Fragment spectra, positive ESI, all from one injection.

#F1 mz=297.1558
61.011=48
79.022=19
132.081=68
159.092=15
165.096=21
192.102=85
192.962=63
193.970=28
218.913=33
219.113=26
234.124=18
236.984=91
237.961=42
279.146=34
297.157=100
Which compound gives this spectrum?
Losses from the precursor: H2O to 279.146. Low-mass fragments fit 159.092 C10H11N2+, 132.081 C9H10N+. Often a marker: 159.092 (tryptophan immonium); isomers are possible. No confident formula. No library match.

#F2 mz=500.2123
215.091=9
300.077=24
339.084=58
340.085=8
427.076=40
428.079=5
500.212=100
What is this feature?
Ion formula probably C23H34NO11+. A better scan would help confirm this. Some main peaks are unassigned, so the spectrum may be mixed.

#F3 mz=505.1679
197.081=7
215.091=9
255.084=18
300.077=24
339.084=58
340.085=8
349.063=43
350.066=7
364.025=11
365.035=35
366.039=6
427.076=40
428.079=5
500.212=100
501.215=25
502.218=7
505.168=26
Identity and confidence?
Ion formula probably C23H30NaO11+. This ion alone may not settle the call. Some main peaks are unassigned, so the spectrum may be mixed.

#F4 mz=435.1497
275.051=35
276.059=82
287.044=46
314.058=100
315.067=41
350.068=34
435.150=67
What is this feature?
The ion is C18H27O12+. A better scan would help confirm this. Some main peaks are unassigned, so the spectrum may be mixed.

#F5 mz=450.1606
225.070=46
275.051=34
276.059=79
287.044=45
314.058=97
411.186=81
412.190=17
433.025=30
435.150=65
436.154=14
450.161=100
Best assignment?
The ion is C18H28NO12+. A better scan would help confirm this. Some main peaks are unassigned, so the spectrum may be mixed.

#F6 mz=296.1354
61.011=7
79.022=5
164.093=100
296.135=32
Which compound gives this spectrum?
[M+H]+ of C12H17N5O4; a weak lead is N6,N6-Dimethyladenosine, CN(C)c1ncnc2c1ncn2C1OC(CO)C(O)C1O or something close to it. Likely class: Purine nucleosides. Confidence 0.52.
Possible structures for C12H17N5O4 [M+H]+ (probability): N6,N6-Dimethyladenosine, CN(C)c1ncnc2c1ncn2C1OC(CO)C(O)C1O 48%; not listed 52%
Peaks: 296.135 = C12H18N5O4+ (precursor); 164.093 = C7H10N5+

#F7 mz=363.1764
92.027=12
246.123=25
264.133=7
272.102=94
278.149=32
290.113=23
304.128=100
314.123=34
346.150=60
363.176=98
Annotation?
Losses from the precursor: NH3 to 346.150. Formula candidates: C16H31N2O3S2+, score 0.19. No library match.

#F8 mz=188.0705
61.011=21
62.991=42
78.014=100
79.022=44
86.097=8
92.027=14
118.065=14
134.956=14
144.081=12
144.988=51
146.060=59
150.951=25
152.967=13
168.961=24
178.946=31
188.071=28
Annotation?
The ion is C11H10NO2+. Some main peaks are unassigned, so the spectrum may be mixed.

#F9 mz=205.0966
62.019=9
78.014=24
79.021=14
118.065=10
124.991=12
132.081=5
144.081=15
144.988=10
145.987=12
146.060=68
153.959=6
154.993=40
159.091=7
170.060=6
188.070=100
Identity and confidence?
[M+H]+ of C11H12N2O2; a weak lead is Tryptophan, NC(Cc1c[nH]c2ccccc12)C(=O)O or something close to it. Confidence 0.52.
Possible structures for C11H12N2O2 [M+H]+ (probability): Tryptophan, NC(Cc1c[nH]c2ccccc12)C(=O)O 47%; 2-(1H-indol-3-ylmethylamino)acetic acid, O=C(O)CNCc1c[nH]c2ccccc12 4%; not listed 49%
Peaks: 188.070 = C11H10NO2+ (NH3 lost); 170.060 = C11H8NO+ (H2O + NH3 lost); 159.091 = C10H11N2+ (CH2O2 lost); 146.060 = C9H8NO+ (C2H5NO lost); 144.081 = C10H10N+ (CH3NO2 lost); 132.081 = C9H10N+ (C2H3NO2 lost); 118.065 = C8H8N+ (C3H5NO2 lost)

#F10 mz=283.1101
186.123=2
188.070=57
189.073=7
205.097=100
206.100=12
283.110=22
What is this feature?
Formula candidates: C13H19N2O3S+, score 0.20. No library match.

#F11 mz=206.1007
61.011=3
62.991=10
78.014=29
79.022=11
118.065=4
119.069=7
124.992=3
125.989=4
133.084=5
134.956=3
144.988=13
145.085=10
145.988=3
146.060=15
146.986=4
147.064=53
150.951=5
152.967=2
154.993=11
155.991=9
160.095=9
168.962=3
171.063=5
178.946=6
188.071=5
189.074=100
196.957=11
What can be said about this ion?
The ion is C11H13N2O2+. What was isolated is the M+1 isotope of that ion.

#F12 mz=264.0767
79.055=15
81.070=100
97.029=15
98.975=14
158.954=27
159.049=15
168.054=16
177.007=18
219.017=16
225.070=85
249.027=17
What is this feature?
Low-mass fragments fit 97.029 C5H5O2+, 81.070 C6H9+, 79.055 C6H7+. No confident formula. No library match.

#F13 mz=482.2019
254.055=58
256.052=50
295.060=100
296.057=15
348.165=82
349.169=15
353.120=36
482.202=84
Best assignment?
Ion formula probably C23H32NO10+. This ion alone may not settle the call.

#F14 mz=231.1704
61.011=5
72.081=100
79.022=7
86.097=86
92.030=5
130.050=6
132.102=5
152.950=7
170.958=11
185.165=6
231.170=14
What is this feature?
[M+H]+ of C11H22N2O3; a weak lead is ValylIsoleucine, CCC(C)C(NC(=O)C(N)C(C)C)C(=O)O or something close to it. Likely class: Carboxylic acids and derivatives. Confidence 0.54.
Peaks: 231.170 = C11H23N2O3+ (precursor); 185.165 = C10H21N2O+ (CH2O2 lost); 132.102 = C6H14NO2+ (C5H9NO lost); 130.050 = C5H8NO3+; 86.097 = C5H12N+; 72.081 = C4H10N+

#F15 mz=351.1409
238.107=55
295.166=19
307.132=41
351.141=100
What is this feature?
The ion is C14H19N6O5+. A better scan would help confirm this.

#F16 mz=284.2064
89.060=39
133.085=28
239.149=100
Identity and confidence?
Tentatively 3,6,9,12,15-Pentaoxaheptadecan-1-ol, CCOCCOCCOCCOCCOCCO (C12H26O6, [M+NH4]+). Confidence 0.54.
Possible structures for C12H26O6 [M+NH4]+ (probability): 3,6,9,12,15-Pentaoxaheptadecan-1-ol, CCOCCOCCOCCOCCOCCO 54%; not listed 46%
Peaks: 239.149 = C10H23O6+ (C2H7N lost); 133.085 = C6H13O3+; 89.060 = C4H9O2+

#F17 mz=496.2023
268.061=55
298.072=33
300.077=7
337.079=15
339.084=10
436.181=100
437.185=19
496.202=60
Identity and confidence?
The ion is C20H34NO13+. A better scan would help confirm this. Confidence 0.98.
Peaks: 496.202 = C20H34NO13+ (precursor); 436.181 = C18H30NO11+ (C2H4O2 lost); 268.061 = C15H10NO4+

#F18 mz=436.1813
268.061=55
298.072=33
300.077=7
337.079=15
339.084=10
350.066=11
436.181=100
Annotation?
The ion is C18H30NO11+. A better scan would help confirm this.

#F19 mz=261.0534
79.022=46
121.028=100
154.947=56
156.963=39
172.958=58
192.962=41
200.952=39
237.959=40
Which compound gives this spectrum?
Reads as inorganic or metal-containing ion. Confidence 0.65.
